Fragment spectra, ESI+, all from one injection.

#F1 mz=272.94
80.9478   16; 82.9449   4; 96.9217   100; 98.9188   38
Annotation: Reads as inorganic or metal-containing ion. Estimated probability 0.80. tR 0.6 min.

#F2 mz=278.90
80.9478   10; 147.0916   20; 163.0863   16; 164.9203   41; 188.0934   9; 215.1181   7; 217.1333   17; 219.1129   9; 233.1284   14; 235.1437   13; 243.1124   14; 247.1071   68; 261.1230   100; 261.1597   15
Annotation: Reads as inorganic or metal-containing ion. This scan alone may not settle the call. Estimated probability 0.78. tR 0.6 min.

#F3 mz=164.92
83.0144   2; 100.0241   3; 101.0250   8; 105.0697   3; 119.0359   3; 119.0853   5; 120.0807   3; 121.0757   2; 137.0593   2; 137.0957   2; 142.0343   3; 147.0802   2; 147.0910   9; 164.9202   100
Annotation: Unknown. tR 0.6 min.
